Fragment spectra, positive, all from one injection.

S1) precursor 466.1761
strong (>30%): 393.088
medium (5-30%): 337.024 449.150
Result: No annotation. Retention time: 184 s.

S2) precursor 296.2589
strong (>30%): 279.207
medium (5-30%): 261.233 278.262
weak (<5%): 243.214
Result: Ion formula C18H34NO2+; adduct and structure open. A better scan would help confirm this. Much of the strong signal is not assigned to this ion. Retention time: 187 s.

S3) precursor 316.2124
strong (>30%): 216.124 [C10H18NO4+ loss of C6H12O] 316.213 [C16H30NO5+ precursor]
medium (5-30%): 102.091 [C5H12NO+] 176.092 [C7H14NO4+ loss of C9H16O]
weak (<5%): 123.117 [C9H15+ loss of C7H15NO5] 159.066 [C7H11O4+ loss of C9H19NO] 260.150 [C12H22NO5+ loss of C4H8]
Result: Tentatively COC(=O)CCC(=O)OCCN1C(C)(C)CC(O)CC1(C)C (C16H29NO5, [M+H]+). Retention time: 189 s.
Candidates for C16H29NO5 [M+H]+, with the chance of each: COC(=O)CCC(=O)OCCN1C(C)(C)CC(O)CC1(C)C (64%); C=C(CC(=O)OC)OOCCN1C(C)(C)CC(O)CC1(C)C (6%); COC(=O)CCC(=O)OCCN1C(C)(C)CCC(O)C1(C)C (3%); none of these (27%)

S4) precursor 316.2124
strong (>30%): 216.088 [C9H14NO5+ loss of C7H16]
medium (5-30%): 102.122 176.125 184.154 260.221 [C14H30NO3+ loss of C2O2]
weak (<5%): 299.209
Result: Tentative composition C16H30NO5+. Retention time: 190 s.

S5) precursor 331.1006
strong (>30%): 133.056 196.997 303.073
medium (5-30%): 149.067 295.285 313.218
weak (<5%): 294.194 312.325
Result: Tentative composition C18H19O4S+. A better scan would help confirm this. Retention time: 190 s.

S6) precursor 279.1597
strong (>30%): 95.086 [C7H11+ loss of C9H12O4] 109.101 [C8H13+ loss of C8H10O4] 121.101 [C9H13+ loss of C7H10O4] 123.117 [C9H15+ loss of C7H8O4] 135.117 [C10H15+ loss of C6H8O4] 149.024 [C8H5O3+ loss of C8H18O] 149.133 [C11H17+ loss of C5H6O4] 243.212 244.215 261.222 262.225 279.156
medium (5-30%): 93.070 [C7H9+ loss of C9H14O4] 107.086 [C8H11+ loss of C8H12O4] 113.096 [C7H13O+ loss of C9H10O3] 119.086 [C9H11+ loss of C7H12O4] 127.112 [C8H15O+ loss of C8H8O3] 133.102 [C10H13+ loss of C6H10O4] 137.097 [C9H13O+ loss of C7H10O3] 137.133 [C10H17+ loss of C6H6O4] 139.112 [C9H15O+ loss of C7H8O3] 145.101 [C11H13+ loss of C5H10O4] 147.117 [C11H15+ loss of C5H8O4] 151.112 [C10H15O+ loss of C6H8O3] 151.148 [C11H19+ loss of C5H4O4] 153.128 [C10H17O+ loss of C6H6O3] 161.133 [C12H17+ loss of C4H6O4] 163.112 [C11H15O+ loss of C5H8O3] 163.148 [C12H19+ loss of C4H4O4] 165.127 [C11H17O+ loss of C5H6O3] 171.012 173.133 [C13H17+ loss of C3H6O4] 177.128 [C12H17O+ loss of C4H6O3] 191.144 [C13H19O+ loss of C3H4O3] 233.228 261.184
Result: Likely formula C16H22O4 ([M+H]+, ion C16H23O4+). Class: Benzene and substituted derivatives. Retention time: 190 s.
Candidates for C16H22O4 [M+H]+, with the chance of each: Dibutyl phthalate, CCCCOC(=O)c1ccccc1C(=O)OCCCC (14%); Diisobutyl phthalate, CC(C)COC(=O)c1ccccc1C(=O)OCC(C)C (11%); MEHP, CCCCC(CC)COC(=O)c1ccccc1C(=O)O (4%); Octyl hydrogen phthalate, CCCCCCCCOC(=O)c1ccccc1C(=O)O (3%); none of these (68%)

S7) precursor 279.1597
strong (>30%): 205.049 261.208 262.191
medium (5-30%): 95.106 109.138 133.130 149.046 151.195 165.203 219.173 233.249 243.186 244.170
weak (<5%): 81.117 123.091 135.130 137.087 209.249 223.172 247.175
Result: Ion formula C16H23O4+; adduct and structure open. A better scan would help confirm this. Much of the strong signal is not assigned to this ion. Retention time: 191 s.

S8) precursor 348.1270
strong (>30%): 331.101 [C18H19O4S+ loss of NH3]
medium (5-30%): 109.065 [C7H9O+] 121.065 [C8H9O+] 123.081 [C8H11O+] 137.097 [C9H13O+] 149.060 [C9H9O2+ loss of C9H13NO2S] 161.073 197.028 [C9H9O3S+ loss of C9H13NO] 206.116 [C12H16NO2+ loss of C6H6O2S] 220.131 222.111 [C12H16NO3+ loss of C6H6OS] 259.208 277.217 288.166 294.243 302.207 305.223 312.204 329.212 330.207 331.223
weak (<5%): 135.118 [C10H15+] 169.087 [C9H13O3+ loss of C9H9NOS] 194.116 [C11H16NO2+ loss of C7H6O2S] 207.128 246.751 278.348 288.201 304.989
Result: Tentative composition C18H22NO4S+. This ion alone may not settle the call. Retention time: 191 s.

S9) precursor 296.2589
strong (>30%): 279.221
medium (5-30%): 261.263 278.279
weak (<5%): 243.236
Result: Tentative composition C18H34NO2+. Retention time: 194 s.

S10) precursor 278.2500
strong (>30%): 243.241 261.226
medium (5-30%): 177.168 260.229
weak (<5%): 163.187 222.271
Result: Ion formula C18H32NO+; adduct and structure open. A better scan would help confirm this. Retention time: 202 s.

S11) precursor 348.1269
strong (>30%): 197.027 [C9H9O3S+ loss of C9H13NO] 331.101 [C18H19O4S+ loss of NH3]
medium (5-30%): 161.071
Result: Likely 4,4'-Sulfonylbis[2-(prop-2-en-1-yl)phenol], C=CCc1cc(S(=O)(=O)c2ccc(O)c(CC=C)c2)ccc1O or a close isomer (C18H18O4S, [M+NH4]+). Retention time: 206 s.
Candidates for C18H18O4S [M+NH4]+, with the chance of each: 4,4'-Sulfonylbis[2-(prop-2-en-1-yl)phenol], C=CCc1cc(S(=O)(=O)c2ccc(O)c(CC=C)c2)ccc1O (45%); 1-prop-2-enoxy-4-(4-prop-2-enoxyphenyl)sulfonylbenzene, C=CCOc1ccc(S(=O)(=O)c2ccc(OCC=C)cc2)cc1 (12%); none of these (43%)

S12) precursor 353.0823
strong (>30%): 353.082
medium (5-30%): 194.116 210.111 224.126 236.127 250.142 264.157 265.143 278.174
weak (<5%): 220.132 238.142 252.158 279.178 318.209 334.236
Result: Tentative composition C18H18NaO4S+. This ion alone may not settle the call. Retention time: 207 s.

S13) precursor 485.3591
strong (>30%): 184.147 302.205
medium (5-30%): 102.071 385.259 [C21H37O6+ loss of C5H12N2] 405.329 467.273
Result: Likely formula C26H48N2O6 ([M+H]+, ion C26H49N2O6+). A better scan would help confirm this. Retention time: 208 s.
Candidates for C26H48N2O6 [M+H]+, with the chance of each: CC1(C)CC(OC(=O)CCC(=O)OC2CC(C)(C)N(CCO)C(C)(C)C2)CC(C)(C)N1CCO (18%); CC1(C)CC(O)CC(C)(C)N1CCOC(=O)CCC(=O)OCCN1C(C)(C)CC(O)CC1(C)C (in silico) (7%); CCON1C(C)(C)CC(OC(=O)CCC(=O)OC2CC(C)(C)N(OCC)C(C)(C)C2)CC1(C)C (5%); CC(O)N1C(C)(C)CC(OC(=O)CCC(=O)OC2CC(C)(C)N(C(C)O)C(C)(C)C2)CC1(C)C (4%); none of these (66%)

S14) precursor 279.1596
strong (>30%): 95.085 [C7H11+ loss of C9H12O4] 109.101 [C8H13+ loss of C8H10O4] 113.096 [C7H13O+ loss of C9H10O3] 123.117 [C9H15+ loss of C7H8O4] 133.101 [C10H13+ loss of C6H10O4] 135.117 [C10H15+ loss of C6H8O4] 149.024 [C8H5O3+ loss of C8H18O] 149.133 [C11H17+ loss of C5H6O4] 243.212 244.214 261.222 262.225 279.159 [C16H23O4+ precursor]
medium (5-30%): 93.070 [C7H9+ loss of C9H14O4] 107.086 [C8H11+ loss of C8H12O4] 121.101 [C9H13+ loss of C7H10O4] 127.112 [C8H15O+ loss of C8H8O3] 137.096 [C9H13O+ loss of C7H10O3] 137.133 [C10H17+ loss of C6H6O4] 145.101 [C11H13+ loss of C5H10O4] 147.116 [C11H15+ loss of C5H8O4] 149.097 [C10H13O+ loss of C6H10O3] 151.112 [C10H15O+ loss of C6H8O3] 151.148 [C11H19+ loss of C5H4O4] 153.128 [C10H17O+ loss of C6H6O3] 159.118 [C12H15+ loss of C4H8O4] 161.133 [C12H17+ loss of C4H6O4] 163.112 [C11H15O+ loss of C5H8O3] 163.148 [C12H19+ loss of C4H4O4] 165.128 [C11H17O+ loss of C5H6O3] 167.143 [C11H19O+ loss of C5H4O3] 177.129 [C12H17O+ loss of C4H6O3] 195.137 201.047 219.211 233.227
Result: Likely formula C16H22O4 ([M+H]+, ion C16H23O4+). Class: Benzene and substituted derivatives. Retention time: 209 s.
Candidates for C16H22O4 [M+H]+, with the chance of each: Dibutyl phthalate, CCCCOC(=O)c1ccccc1C(=O)OCCCC (14%); Diisobutyl phthalate, CC(C)COC(=O)c1ccccc1C(=O)OCC(C)C (11%); MEHP, CCCCC(CC)COC(=O)c1ccccc1C(=O)O (4%); Octyl hydrogen phthalate, CCCCCCCCOC(=O)c1ccccc1C(=O)O (3%); none of these (68%)

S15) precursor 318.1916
strong (>30%): 97.065 [C6H9O+] 99.044 [C5H7O2+] 157.086 [C8H13O3+ loss of C7H15NO3] 301.217
medium (5-30%): 95.085 [C7H11+] 101.060 [C5H9O2+] 102.109 109.065 [C7H9O+] 113.060 [C6H9O2+] 115.076 [C6H11O2+] 123.080 [C8H11O+ loss of C7H17NO5] 123.117 [C9H15+ loss of C6H13NO6] 141.091 [C8H13O2+ loss of C7H15NO4] 203.092 [C9H15O5+ loss of C6H13NO] 203.143 [C14H19O+ loss of CH9NO5] 226.218 272.210 278.990 286.183 299.199 300.202
weak (<5%): 143.185
Result: Tentative composition C15H28NO6+. Retention time: 211 s.

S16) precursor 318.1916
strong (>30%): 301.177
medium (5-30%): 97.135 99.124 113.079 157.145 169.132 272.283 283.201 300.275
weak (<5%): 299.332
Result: Ion formula C15H28NO6+; adduct and structure open. A better scan would help confirm this. Retention time: 212 s.

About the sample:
Instrument: LTQ Velos ETD
Method: LC-MS/MS lipidomics, positive mode
Run type: pooled QC
Project: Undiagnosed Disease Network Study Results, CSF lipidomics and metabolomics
